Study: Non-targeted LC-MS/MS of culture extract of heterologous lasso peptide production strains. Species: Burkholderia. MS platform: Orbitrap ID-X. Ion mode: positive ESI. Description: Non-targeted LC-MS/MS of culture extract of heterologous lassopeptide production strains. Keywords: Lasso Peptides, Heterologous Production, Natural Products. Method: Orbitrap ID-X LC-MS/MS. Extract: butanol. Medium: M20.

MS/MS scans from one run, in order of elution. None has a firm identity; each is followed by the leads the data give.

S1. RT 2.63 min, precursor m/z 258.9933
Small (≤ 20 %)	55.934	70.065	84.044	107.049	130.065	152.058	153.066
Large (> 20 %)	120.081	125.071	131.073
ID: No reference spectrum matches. No confident formula.

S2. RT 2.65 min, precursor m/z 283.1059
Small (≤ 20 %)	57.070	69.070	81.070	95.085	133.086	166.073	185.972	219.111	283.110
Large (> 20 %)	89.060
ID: Likely cyclo(tyrosyl-prolyl), O=C1NC(Cc2ccc(O)cc2)C(=O)N2CCCC12 or a close isomer (C14H16N2O3, [M+Na]+). Likely class: Carboxylic acids and derivatives. Another ion of the same compound would help confirm this.
Peaks:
- 166.073: C8H10N2O2+•
- 95.085: C7H11+
- 81.070: C6H9+
- 69.070: C5H9+
- 57.070: C4H9+

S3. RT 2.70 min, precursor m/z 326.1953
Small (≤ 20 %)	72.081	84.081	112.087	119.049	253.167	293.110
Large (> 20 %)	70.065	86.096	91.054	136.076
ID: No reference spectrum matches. No confident formula. Fragments with one fitting formula: 136.076 C8H10NO+, 112.087 C5H10N3+, 91.054 C7H7+, 86.096 C5H12N+, 84.081 C5H10N+, 72.081 C4H10N+, 70.065 C4H8N+. Commonly read as 136.076 (tyrosine immonium), 91.054 (benzyl or tropylium), 86.096 (leucine or isoleucine immonium), though other structures fit.

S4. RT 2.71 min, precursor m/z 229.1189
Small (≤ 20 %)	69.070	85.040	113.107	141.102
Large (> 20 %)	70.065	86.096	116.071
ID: Likely formula C10H16N2O4 ([M+H]+, ion C10H17N2O4+). Likely class: Carboxylic acids and derivatives. This scan alone may not settle the call.
Peaks:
- 141.102: C7H13N2O+
- 116.071: C5H10NO2+
- 113.107: C6H13N2+
- 86.096: C5H12N+
- 85.040: C3H5N2O+
- 70.065: C4H8N+
- 69.070: C5H9+
Structure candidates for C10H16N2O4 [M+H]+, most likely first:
- 2-(5-butan-2-yl-3,6-dioxopiperazin-2-yl)acetic acid, CCC(C)C1NC(=O)C(CC(=O)O)NC1=O (in silico) (0.09)
- CC(C)CC1NC(=O)C(CC(=O)O)NC1=O (0.08)
- other (0.83)

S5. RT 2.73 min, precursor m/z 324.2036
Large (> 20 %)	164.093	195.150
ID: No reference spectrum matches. Ranked ion formulas (unconfirmed): C15H26N5O3+, score 0.68. Top candidate: [M+H]+ of C15H25N5O3. If C15H26N5O3+: fragment formulas: 195.150 C11H19N2O+, 164.093 C7H10N5+.

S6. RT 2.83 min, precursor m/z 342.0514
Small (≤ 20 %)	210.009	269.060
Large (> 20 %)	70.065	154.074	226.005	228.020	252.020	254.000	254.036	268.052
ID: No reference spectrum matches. No confident formula. Neutral losses: C5H8O4 to 210.009. Fragments with one fitting formula: 70.065 C4H8N+. Commonly read as 70.065 (proline immonium), though other structures fit.

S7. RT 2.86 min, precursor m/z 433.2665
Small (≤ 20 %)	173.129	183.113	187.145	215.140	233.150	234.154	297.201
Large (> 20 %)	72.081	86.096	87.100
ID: Likely formula C19H36N4O7 ([M+H]+, ion C19H37N4O7+).
Peaks:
- 297.201: C12H29N2O6+
- 233.150: C10H21N2O4+
- 215.140: C10H19N2O3+
- 187.145: C9H19N2O2+
- 183.113: C9H15N2O2+
- 173.129: C8H17N2O2+
- 86.096: C5H12N+
- 72.081: C4H10N+

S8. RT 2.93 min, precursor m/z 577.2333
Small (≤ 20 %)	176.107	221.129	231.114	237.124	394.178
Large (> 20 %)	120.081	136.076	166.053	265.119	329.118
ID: Likely formula C27H36N4O8S ([M+H]+, ion C27H37N4O8S+). Likely class: Polypeptides.
Peaks:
- 329.118: C14H21N2O5S+
- 265.119: C13H17N2O4+
- 237.124: C12H17N2O3+
- 221.129: C12H17N2O2+
- 176.107: C11H14NO+
- 166.053: C5H12NO3S+
- 136.076: C8H10NO+
- 120.081: C8H10N+
Structure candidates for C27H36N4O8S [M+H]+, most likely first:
- CC(O)C(NC(=O)C(N)Cc1ccccc1)C(=O)NC(Cc1ccc(O)cc1)C(=O)NC(CCS(C)=O)C(=O)O (in silico) (0.14)
- other (0.86)

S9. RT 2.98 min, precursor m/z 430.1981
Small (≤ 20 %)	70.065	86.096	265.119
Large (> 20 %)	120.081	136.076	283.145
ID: Tentatively Phe-Tyr-Thr, CC(O)C(NC(=O)C(Cc1ccc(O)cc1)NC(=O)C(N)Cc1ccccc1)C(=O)O or a related isomer (C22H27N3O6, [M+H]+).
Peaks:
- 283.145: C17H19N2O2+
- 265.119: C13H17N2O4+
- 136.076: C8H10NO+
- 120.081: C8H10N+
- 86.096: C5H12N+
- 70.065: C4H8N+
Structure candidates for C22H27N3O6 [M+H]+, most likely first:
- Phe-Tyr-Thr, CC(O)C(NC(=O)C(Cc1ccc(O)cc1)NC(=O)C(N)Cc1ccccc1)C(=O)O (0.14)
- Tyr-Phe-Thr, CC(O)C(NC(=O)C(Cc1ccccc1)NC(=O)C(N)Cc1ccc(O)cc1)C(=O)O (0.04)
- other (0.82)

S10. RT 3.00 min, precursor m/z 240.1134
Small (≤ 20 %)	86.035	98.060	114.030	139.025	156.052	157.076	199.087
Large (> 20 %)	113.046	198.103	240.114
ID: Likely formula C14H13N3O ([M+H]+, ion C14H14N3O+).
Peaks:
- 240.114: precursor
- 199.087: C12H11N2O+
- 198.103: C12H12N3+
- 157.076: C10H9N2+
- 98.060: C5H8NO+
Structure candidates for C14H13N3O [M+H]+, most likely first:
- N-(1-methyl-9H-pyrido[3,4-b]indol-7-yl)acetamide, CC(=O)Nc1ccc2c(c1)[nH]c1c(C)nccc12 (0.06)
- CC(=O)Nc1cnc(C)c2[nH]c3ccccc3c12 (in silico) (0.05)
- other (0.89)

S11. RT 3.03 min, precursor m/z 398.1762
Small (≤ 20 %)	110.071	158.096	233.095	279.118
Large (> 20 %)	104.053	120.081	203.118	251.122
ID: Ion formula probably C18H28N3O5S+.
Peaks:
- 251.122: C13H19N2OS+
- 203.118: C12H15N2O+
- 158.096: C11H12N+
- 120.081: C8H10N+
- 110.071: C5H8N3+
- 104.053: C4H10NS+
Structure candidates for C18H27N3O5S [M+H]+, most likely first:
- Met-Phe-Thr, CSCCC(N)C(=O)NC(Cc1ccccc1)C(=O)NC(C(=O)O)C(C)O (0.08)
- CSCCC(NC(=O)C(N)Cc1ccccc1)C(=O)NC(CCO)C(=O)O (in silico) (0.07)
- other (0.85)

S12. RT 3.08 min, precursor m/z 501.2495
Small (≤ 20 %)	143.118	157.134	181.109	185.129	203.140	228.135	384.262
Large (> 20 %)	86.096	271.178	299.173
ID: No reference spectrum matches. Ranked ion formulas (unconfirmed): C21H37N6O6S+, score 0.10. Fragments with one fitting formula: 157.134 C8H17N2O+, 143.118 C7H15N2O+, 86.096 C5H12N+. Commonly read as 86.096 (leucine or isoleucine immonium), though other structures fit.

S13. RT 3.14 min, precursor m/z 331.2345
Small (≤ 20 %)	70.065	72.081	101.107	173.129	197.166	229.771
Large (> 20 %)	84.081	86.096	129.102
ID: Tentatively Lys-Ala-Leu, CC(C)CC(NC(=O)C(C)NC(=O)C(N)CCCCN)C(=O)O or a related isomer (C15H30N4O4, [M+H]+). Likely class: Polypeptides.
Peaks:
- 197.166: C11H21N2O+
- 173.129: C8H17N2O2+
- 129.102: C6H13N2O+
- 101.107: C5H13N2+
- 86.096: C5H12N+
- 84.081: C5H10N+
- 72.081: C4H10N+
- 70.065: C4H8N+
Structure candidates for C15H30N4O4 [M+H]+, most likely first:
- Lys-Ala-Ile, CCC(C)C(NC(=O)C(C)NC(=O)C(N)CCCCN)C(=O)O (0.30)
- Lys-Ala-Leu, CC(C)CC(NC(=O)C(C)NC(=O)C(N)CCCCN)C(=O)O (0.12)
- Lys-Ile-Ala, CCC(C)C(NC(=O)C(N)CCCCN)C(=O)NC(C)C(=O)O (0.05)
- other (0.53)

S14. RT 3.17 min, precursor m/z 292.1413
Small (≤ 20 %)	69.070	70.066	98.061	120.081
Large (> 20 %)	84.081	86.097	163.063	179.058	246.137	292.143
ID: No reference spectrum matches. No confident formula. Fragments with one fitting formula: 120.081 C8H10N+, 98.061 C5H8NO+, 86.097 C5H12N+, 84.081 C5H10N+, 70.066 C4H8N+, 69.070 C5H9+. Commonly read as 86.097 (leucine or isoleucine immonium), 84.081 (lysine or pipecolate immonium), though other structures fit.

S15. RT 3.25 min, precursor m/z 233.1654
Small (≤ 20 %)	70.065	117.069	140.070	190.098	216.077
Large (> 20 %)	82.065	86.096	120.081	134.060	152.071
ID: Ion formula probably C14H21N2O+.
Peaks:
- 134.060: C8H8NO+
- 120.081: C8H10N+
- 86.096: C5H12N+
- 82.065: C5H8N+
- 70.065: C4H8N+

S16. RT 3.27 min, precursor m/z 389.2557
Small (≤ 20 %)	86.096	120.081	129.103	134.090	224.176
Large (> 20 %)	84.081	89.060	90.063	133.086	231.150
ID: Ion formula probably C21H33N4O3+. Another ion of the same compound would help confirm this.
Peaks:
- 231.150: C14H19N2O+
- 224.176: C12H22N3O+
- 129.103: C6H13N2O+
- 120.081: C8H10N+
- 86.096: C5H12N+
- 84.081: C5H10N+

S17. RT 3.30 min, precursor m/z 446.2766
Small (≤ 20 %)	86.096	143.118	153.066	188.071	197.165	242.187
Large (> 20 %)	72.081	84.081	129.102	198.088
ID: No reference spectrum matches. Ranked ion formulas (unconfirmed): C23H36N5O4+, score 0.10. Fragments with one fitting formula: 153.066 C7H9N2O2+, 143.118 C7H15N2O+, 129.102 C6H13N2O+, 86.096 C5H12N+, 84.081 C5H10N+, 72.081 C4H10N+. Commonly read as 86.096 (leucine or isoleucine immonium), 84.081 (lysine or pipecolate immonium), though other structures fit.

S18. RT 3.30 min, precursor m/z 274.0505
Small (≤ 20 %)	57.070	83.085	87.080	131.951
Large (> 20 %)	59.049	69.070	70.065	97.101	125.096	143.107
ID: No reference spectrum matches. No confident formula. Fragments with one fitting formula: 87.080 C5H11O+, 83.085 C6H11+, 70.065 C4H8N+, 69.070 C5H9+, 59.049 C3H7O+, 57.070 C4H9+. Commonly read as 70.065 (proline immonium), though other structures fit.

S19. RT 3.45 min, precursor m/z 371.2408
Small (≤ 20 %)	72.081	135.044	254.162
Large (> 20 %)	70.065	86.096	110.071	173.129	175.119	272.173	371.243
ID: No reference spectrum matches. Ranked ion formulas (unconfirmed): C16H31N6O4+, score 0.14. Fragments with one fitting formula: 173.129 C8H17N2O2+, 110.071 C5H8N3+, 86.096 C5H12N+, 72.081 C4H10N+, 70.065 C4H8N+. Commonly read as 110.071 (histidine immonium), 86.096 (leucine or isoleucine immonium), 70.065 (proline immonium), though other structures fit.

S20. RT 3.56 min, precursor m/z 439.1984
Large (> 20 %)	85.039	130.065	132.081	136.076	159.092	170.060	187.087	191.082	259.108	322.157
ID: Likely CC(NC(=O)C(Cc1ccc(O)cc1)NC(=O)C(N)Cc1c[nH]c2ccccc12)C(=O)O or a close isomer (C23H26N4O5, [M+H]+). Likely class: Polypeptides.
Peaks:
- 322.157: C21H22O3+•
- 259.108: C14H15N2O3+
- 191.082: C10H11N2O2+
- 187.087: C11H11N2O+
- 170.060: C11H8NO+
- 159.092: C10H11N2+
- 136.076: C8H10NO+
- 132.081: C9H10N+
- 130.065: C9H8N+
- 85.039: C3H5N2O+
Structure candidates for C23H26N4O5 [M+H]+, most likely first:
- CC(NC(=O)C(Cc1ccc(O)cc1)NC(=O)C(N)Cc1c[nH]c2ccccc12)C(=O)O (0.81)
- other (0.19)

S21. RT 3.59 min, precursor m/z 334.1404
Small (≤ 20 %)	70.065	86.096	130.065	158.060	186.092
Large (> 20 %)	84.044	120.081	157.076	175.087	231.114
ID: Likely formula C16H19N3O5 ([M+H]+, ion C16H20N3O5+).
Peaks:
- 231.114: C13H15N2O2+
- 186.092: C12H12NO+
- 175.087: C10H11N2O+
- 158.060: C10H8NO+
- 157.076: C10H9N2+
- 130.065: C9H8N+
- 120.081: C8H10N+
- 86.096: C5H12N+
- 84.044: C4H6NO+
- 70.065: C4H8N+

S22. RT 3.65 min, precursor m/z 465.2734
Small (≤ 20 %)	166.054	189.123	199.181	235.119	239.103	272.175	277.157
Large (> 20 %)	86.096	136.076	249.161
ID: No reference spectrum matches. No confident formula. Fragments with one fitting formula: 136.076 C8H10NO+, 86.096 C5H12N+. Commonly read as 136.076 (tyrosine immonium), 86.096 (leucine or isoleucine immonium), though other structures fit.

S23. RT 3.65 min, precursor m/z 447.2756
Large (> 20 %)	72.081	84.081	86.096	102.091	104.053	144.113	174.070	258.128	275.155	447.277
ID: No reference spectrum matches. No confident formula. Fragments with one fitting formula: 144.113 C6H14N3O+, 102.091 C5H12NO+, 86.096 C5H12N+, 84.081 C5H10N+, 72.081 C4H10N+. Commonly read as 86.096 (leucine or isoleucine immonium), 84.081 (lysine or pipecolate immonium), though other structures fit.

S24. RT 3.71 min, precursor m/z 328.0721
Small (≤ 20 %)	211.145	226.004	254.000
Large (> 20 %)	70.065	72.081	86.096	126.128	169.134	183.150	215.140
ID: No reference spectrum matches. No confident formula. Fragments with one fitting formula: 126.128 C8H16N+, 86.096 C5H12N+, 72.081 C4H10N+, 70.065 C4H8N+. Commonly read as 86.096 (leucine or isoleucine immonium), 70.065 (proline immonium), though other structures fit.

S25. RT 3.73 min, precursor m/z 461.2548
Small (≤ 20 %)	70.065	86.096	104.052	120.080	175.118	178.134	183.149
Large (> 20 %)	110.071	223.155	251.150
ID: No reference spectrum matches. No confident formula. Fragments with one fitting formula: 120.080 C8H10N+, 110.071 C5H8N3+, 86.096 C5H12N+, 70.065 C4H8N+. Commonly read as 110.071 (histidine immonium), though other structures fit.

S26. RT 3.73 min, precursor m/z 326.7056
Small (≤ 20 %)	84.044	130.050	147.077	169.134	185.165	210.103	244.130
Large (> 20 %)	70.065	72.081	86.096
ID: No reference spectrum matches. No confident formula. Fragments with one fitting formula: 86.096 C5H12N+, 84.044 C4H6NO+, 72.081 C4H10N+, 70.065 C4H8N+. Commonly read as 86.096 (leucine or isoleucine immonium), 70.065 (proline immonium), though other structures fit.

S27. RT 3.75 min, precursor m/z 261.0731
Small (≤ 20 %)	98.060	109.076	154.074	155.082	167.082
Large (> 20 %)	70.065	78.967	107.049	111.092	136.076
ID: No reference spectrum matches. Ranked ion formulas (unconfirmed): C10H17N2O2S2+, score 0.83. If C10H17N2O2S2+: fragments: 167.082 C8H11N2O2+, 155.082 C7H11N2O2+, 136.076 C8H10NO+, 111.092 C6H11N2+, 109.076 C6H9N2+, 107.049 C7H7O+, 98.060 C5H8NO+, 78.967 CH3S2+, 70.065 C4H8N+.

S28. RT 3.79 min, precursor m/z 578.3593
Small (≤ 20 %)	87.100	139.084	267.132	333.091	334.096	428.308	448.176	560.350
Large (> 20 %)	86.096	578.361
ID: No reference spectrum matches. No confident formula. Fragments with one fitting formula: 86.096 C5H12N+. Commonly read as 86.096 (leucine or isoleucine immonium), though other structures fit.

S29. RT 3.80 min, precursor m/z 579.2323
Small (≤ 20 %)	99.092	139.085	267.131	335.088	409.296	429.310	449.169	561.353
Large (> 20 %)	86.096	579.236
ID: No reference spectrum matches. No confident formula. Fragments with one fitting formula: 99.092 C5H11N2+, 86.096 C5H12N+. Commonly read as 86.096 (leucine or isoleucine immonium), though other structures fit.

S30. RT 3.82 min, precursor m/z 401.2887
Small (≤ 20 %)	72.081	253.166	271.177
Large (> 20 %)	70.065	86.096	116.107	133.134	136.076	137.079	288.205
ID: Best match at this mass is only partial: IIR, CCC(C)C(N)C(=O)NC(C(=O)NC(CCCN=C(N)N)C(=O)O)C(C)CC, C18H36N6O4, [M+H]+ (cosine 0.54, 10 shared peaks). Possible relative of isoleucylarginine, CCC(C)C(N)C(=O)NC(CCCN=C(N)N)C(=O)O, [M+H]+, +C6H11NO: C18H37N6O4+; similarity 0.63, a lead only. No confident formula. Fragments with one fitting formula: 136.076 C8H10NO+, 133.134 C6H17N2O+, 116.107 C6H14NO+, 86.096 C5H12N+, 72.081 C4H10N+, 70.065 C4H8N+. Commonly read as 136.076 (tyrosine immonium), 86.096 (leucine or isoleucine immonium), 70.065 (proline immonium), though other structures fit.

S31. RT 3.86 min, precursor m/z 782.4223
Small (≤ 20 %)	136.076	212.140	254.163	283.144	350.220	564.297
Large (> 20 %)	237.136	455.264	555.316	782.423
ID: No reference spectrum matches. No confident formula. Fragments with one fitting formula: 136.076 C8H10NO+. Commonly read as 136.076 (tyrosine immonium), though other structures fit.

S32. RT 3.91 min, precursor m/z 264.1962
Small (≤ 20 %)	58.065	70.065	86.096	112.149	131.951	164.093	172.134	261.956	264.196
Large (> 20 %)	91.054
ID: Likely formula C16H26NO2 ([M]+, ion C16H26NO2+). Likely class: Benzene and substituted derivatives.
Peaks:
- 264.196: precursor
- 172.134: C9H18NO2+
- 91.054: C7H7+
- 86.096: C5H12N+
- 70.065: C4H8N+
- 58.065: C3H8N+
Structure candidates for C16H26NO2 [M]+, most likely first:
- C[N+](C)(CCCCCCC(=O)O)Cc1ccccc1 (in silico) (0.18)
- other (0.82)

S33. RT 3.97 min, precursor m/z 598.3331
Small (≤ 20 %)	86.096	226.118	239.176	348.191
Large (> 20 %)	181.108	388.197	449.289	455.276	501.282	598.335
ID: Ion formula probably C28H45N7NaO6+.
Peaks:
- 598.335: precursor
- 226.118: C10H16N3O3+
- 181.108: C8H13N4O+
- 86.096: C5H12N+
Structure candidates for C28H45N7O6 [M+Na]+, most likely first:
- CC(C)CC(NC(=O)C1CCCN1C(=O)C(CC(C)C)NC(=O)C(N)Cc1cnc[nH]1)C(=O)N1CCCC1C(=O)O (0.16)
- other (0.84)

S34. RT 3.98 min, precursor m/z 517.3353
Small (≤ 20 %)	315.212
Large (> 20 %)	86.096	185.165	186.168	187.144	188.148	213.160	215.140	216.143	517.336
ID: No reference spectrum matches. No confident formula. Fragments with one fitting formula: 86.096 C5H12N+. Commonly read as 86.096 (leucine or isoleucine immonium), though other structures fit.
